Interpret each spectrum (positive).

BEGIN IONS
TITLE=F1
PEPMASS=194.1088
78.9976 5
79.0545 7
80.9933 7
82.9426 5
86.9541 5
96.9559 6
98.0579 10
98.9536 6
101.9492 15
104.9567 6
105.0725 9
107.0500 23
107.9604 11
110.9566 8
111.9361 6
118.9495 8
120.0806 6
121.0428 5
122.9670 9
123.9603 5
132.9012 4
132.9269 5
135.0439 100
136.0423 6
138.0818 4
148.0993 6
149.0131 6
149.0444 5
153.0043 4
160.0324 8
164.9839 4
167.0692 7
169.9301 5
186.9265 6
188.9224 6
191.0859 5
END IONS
No annotation. RT 1.5 min.

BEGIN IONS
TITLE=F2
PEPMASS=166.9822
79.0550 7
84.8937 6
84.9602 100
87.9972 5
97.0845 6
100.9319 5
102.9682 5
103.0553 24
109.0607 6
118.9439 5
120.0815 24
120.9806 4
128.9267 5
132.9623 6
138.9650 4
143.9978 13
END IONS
Unknown. RT 1.9 min.

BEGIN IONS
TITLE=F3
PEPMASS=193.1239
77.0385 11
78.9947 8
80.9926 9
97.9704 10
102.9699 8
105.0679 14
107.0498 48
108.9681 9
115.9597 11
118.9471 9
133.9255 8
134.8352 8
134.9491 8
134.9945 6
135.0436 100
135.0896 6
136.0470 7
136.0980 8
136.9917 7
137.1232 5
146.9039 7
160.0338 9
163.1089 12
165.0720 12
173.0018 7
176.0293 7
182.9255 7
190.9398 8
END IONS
Low-mass fragments fit 107.0498 C7H7O+, 77.0385 C6H5+. RT 2.7 min.

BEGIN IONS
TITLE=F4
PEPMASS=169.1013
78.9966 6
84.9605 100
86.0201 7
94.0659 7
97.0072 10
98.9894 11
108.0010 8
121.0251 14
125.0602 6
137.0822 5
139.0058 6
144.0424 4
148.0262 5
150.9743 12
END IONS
Unassigned. RT 3.3 min.

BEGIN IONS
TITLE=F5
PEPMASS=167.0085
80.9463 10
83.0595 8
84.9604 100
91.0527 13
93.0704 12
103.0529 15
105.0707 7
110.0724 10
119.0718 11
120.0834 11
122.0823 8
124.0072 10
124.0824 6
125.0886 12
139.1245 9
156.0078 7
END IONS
No annotation. RT 4.4 min.

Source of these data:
Acquired on: maXis
Run type: blank
Method: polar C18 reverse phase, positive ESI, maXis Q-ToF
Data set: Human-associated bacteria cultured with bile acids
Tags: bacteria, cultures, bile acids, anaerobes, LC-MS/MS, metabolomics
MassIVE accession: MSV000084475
